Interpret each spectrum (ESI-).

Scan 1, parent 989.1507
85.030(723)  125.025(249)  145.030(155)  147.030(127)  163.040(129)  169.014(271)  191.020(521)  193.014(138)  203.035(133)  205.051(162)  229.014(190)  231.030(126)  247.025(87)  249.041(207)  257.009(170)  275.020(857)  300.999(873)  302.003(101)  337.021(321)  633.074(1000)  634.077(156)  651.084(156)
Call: Low-mass fragments fit 147.030 C5H7O5-, 125.025 C6H5O3-, 85.030 C4H5O2-. No formula scored well. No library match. CE 27.5.

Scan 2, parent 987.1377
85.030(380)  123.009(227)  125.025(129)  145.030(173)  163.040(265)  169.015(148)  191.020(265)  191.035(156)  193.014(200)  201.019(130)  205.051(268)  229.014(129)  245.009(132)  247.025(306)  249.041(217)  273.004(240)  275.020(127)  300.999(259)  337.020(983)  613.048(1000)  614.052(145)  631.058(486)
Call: Low-mass fragments fit 125.025 C6H5O3-, 85.030 C4H5O2-. No formula scored well. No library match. CE 27.5.

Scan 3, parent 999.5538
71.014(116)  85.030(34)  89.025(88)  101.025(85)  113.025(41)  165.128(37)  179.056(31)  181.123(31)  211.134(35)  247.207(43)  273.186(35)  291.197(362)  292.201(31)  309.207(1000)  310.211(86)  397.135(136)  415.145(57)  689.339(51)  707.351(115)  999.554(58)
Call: Low-mass fragments fit 101.025 C4H5O3-, 89.025 C3H5O3-, 71.014 C3H3O2-. No formula scored well. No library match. CE 27.5.

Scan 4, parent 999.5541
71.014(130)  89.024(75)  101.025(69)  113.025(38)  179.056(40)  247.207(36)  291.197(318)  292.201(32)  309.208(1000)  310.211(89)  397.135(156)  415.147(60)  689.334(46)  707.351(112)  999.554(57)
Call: Low-mass fragments fit 101.025 C4H5O3-, 89.024 C3H5O3-, 71.014 C3H3O2-. No formula scored well. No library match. CE 27.5.

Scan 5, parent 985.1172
125.025(53)(C6H5O3-)  145.030(42)(C9H5O2-)  175.040(55)(C10H7O3-)  185.024(44)  191.035(43)(C10H7O4-)  201.020(52)  203.035(103)(C11H7O4-)  205.051(61)(C11H9O4-)  229.014(126)  231.030(86)(C12H7O5-)  245.009(76)  247.025(86)(C12H7O6-)  257.009(79)  273.004(67)  275.020(247)(C13H7O7-)  299.991(82)  300.999(1000)  302.003(79)  319.009(43)  783.070(118)(C34H23O22-)  801.081(41)(C34H25O23-)  935.080(70)(C41H27O26- (CH6O2 lost))
Call: Tentatively methyl neochebulagate, COC(=O)C1OC(=O)c2cc(O)c(O)c(O)c2C1C(CC(=O)O)C(=O)OC1C2COC(=O)c3cc(O)c(O)c(O)c3-c3c(cc(O)c(O)c3O)C(=O)OC1C(O)C(OC(=O)c1cc(O)c(O)c(O)c1)O2 or a related isomer (C42H34O28, [M-H]-). Class: Tannins. CE 27.5.

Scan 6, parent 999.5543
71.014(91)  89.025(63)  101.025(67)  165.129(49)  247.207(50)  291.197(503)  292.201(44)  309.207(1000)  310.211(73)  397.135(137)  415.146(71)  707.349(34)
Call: Low-mass fragments fit 101.025 C4H5O3-, 89.025 C3H5O3-, 71.014 C3H3O2-. No formula scored well. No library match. CE 27.5.

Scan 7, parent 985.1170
125.025(33)  145.029(33)  169.015(61)(C7H5O5-)  173.024(38)  175.040(34)  185.024(42)  191.036(40)(C10H7O4-)  201.020(43)  203.035(59)(C11H7O4-)  229.014(75)  231.030(63)(C12H7O5-)  245.009(47)  247.025(55)(C12H7O6-)  257.009(70)  273.005(46)  275.020(159)(C13H7O7-)  299.991(60)  300.999(1000)  302.002(78)  463.051(38)  633.072(34)  935.082(63)(C41H27O26- (CH6O2 lost))
Call: Tentatively methyl neochebulagate, COC(=O)C1OC(=O)c2cc(O)c(O)c(O)c2C1C(CC(=O)O)C(=O)OC1C2COC(=O)c3cc(O)c(O)c(O)c3-c3c(cc(O)c(O)c3O)C(=O)OC1C(O)C(OC(=O)c1cc(O)c(O)c(O)c1)O2 or a related isomer (C42H34O28, [M-H]-). Class: Tannins. CE 27.5.

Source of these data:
Source given for the study: Persicaria chinensis
MS platform: Q Exactive
Title: Reference metabolome of Persicaria chinensis, several tissues, redundant spectra removed
